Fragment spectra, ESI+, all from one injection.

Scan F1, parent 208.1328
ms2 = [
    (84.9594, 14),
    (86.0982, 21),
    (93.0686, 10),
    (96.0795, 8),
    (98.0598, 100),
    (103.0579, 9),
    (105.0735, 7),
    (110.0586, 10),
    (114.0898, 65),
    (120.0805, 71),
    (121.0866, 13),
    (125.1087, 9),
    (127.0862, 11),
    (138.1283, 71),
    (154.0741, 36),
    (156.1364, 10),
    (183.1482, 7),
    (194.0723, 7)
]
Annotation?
Best ion formula, uncertain: C12H18NO2+. Estimated probability 0.88. Retention time: 2.7 min.
Fragment ions: m/z 138.1283 C9H16N+; m/z 120.0805 C8H10N+; m/z 98.0598 C5H8NO+

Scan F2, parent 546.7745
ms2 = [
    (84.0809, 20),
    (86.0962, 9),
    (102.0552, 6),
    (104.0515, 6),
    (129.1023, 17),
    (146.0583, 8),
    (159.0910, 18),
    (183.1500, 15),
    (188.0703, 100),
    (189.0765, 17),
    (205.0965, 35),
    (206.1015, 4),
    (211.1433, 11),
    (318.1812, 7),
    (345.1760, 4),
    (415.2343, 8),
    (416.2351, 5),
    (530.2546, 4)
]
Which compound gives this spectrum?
Small ions: 159.0910 C10H11N2+, 102.0552 C4H8NO2+, 86.0962 C5H12N+, 84.0809 C5H10N+. Often a marker: 159.0910 (tryptophan immonium), 84.0809 (lysine or pipecolate immonium); isomers are possible. No formula scored well. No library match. Retention time: 2.7 min.

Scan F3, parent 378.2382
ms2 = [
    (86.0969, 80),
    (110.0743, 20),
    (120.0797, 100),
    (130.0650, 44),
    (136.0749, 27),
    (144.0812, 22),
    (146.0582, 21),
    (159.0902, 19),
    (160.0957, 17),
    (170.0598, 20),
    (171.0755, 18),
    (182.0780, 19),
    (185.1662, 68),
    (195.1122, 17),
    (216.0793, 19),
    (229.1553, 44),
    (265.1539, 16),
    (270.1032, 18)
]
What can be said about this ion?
Best ion formula, uncertain: C20H32N3O4+. Retention time: 2.7 min.

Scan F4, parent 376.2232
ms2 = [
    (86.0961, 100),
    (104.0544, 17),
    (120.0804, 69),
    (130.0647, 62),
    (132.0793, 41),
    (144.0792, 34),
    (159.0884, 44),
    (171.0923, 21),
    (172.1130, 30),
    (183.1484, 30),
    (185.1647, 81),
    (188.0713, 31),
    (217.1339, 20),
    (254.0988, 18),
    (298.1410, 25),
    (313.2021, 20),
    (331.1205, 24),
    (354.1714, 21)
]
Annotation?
Best ion formula, uncertain: C20H30N3O4+. Estimated probability 0.55. Retention time: 2.7 min.
Fragment ions: m/z 217.1339 C13H17N2O+; m/z 188.0713 C11H10NO2+; m/z 185.1647 C10H21N2O+; m/z 183.1484 C10H19N2O+; m/z 172.1130 C12H14N+; m/z 171.0923 C11H11N2+; m/z 130.0647 C9H8N+; m/z 120.0804 C8H10N+; m/z 86.0961 C5H12N+

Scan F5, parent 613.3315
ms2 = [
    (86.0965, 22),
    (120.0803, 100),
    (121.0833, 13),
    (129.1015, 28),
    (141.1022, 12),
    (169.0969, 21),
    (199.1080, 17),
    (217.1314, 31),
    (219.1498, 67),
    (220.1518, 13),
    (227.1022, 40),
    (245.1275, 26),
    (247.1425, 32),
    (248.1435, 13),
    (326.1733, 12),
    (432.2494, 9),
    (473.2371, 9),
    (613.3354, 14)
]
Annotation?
Small ions: 120.0803 C8H10N+, 86.0965 C5H12N+. Often a marker: 120.0803 (phenylalanine immonium), 86.0965 (leucine or isoleucine immonium); isomers are possible. No formula scored well. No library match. Retention time: 2.7 min.

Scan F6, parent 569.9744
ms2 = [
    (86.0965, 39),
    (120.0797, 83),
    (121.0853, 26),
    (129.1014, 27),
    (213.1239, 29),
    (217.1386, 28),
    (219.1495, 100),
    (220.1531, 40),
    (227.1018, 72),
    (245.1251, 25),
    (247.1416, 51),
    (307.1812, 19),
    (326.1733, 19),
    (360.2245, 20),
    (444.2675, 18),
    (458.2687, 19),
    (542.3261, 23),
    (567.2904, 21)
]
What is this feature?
Small ions: 86.0965 C5H12N+. Often a marker: 86.0965 (leucine or isoleucine immonium); isomers are possible. No formula scored well. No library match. Retention time: 2.7 min.

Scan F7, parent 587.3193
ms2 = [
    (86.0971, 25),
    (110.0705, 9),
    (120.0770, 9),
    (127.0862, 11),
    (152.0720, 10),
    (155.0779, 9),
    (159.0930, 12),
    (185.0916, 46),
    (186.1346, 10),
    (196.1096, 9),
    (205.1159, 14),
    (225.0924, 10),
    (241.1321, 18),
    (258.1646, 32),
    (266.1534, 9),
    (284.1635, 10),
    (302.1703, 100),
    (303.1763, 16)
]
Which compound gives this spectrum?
Likely formula C29H42N6O7 ([M+H]+, ion C29H43N6O7+). A better scan would help confirm this. Estimated probability 0.81. Retention time: 2.7 min.
Fragment ions: m/z 302.1703 C13H24N3O5+; m/z 284.1635 C18H22NO2+; m/z 266.1534 C18H20NO+; m/z 186.1346 C7H16N5O+; m/z 185.0916 C8H13N2O3+; m/z 127.0862 C6H11N2O+; m/z 120.0770 C3H10N3O2+; m/z 110.0705 C5H8N3+; m/z 86.0971 C5H12N+

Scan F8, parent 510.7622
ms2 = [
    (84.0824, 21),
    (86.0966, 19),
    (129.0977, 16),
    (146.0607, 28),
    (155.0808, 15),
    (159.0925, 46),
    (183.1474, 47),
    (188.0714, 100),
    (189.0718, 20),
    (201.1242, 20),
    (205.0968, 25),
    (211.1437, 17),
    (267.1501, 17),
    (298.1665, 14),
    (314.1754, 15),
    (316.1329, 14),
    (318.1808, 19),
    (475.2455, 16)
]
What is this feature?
Small ions: 86.0966 C5H12N+. Often a marker: 86.0966 (leucine or isoleucine immonium); isomers are possible. No formula scored well. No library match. Retention time: 2.6 min.

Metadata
Acquired on: maXis
Time: 72 h anaerobic incubation
Run type: medium control
Method: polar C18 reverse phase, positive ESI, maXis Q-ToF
Extract: methanol
Data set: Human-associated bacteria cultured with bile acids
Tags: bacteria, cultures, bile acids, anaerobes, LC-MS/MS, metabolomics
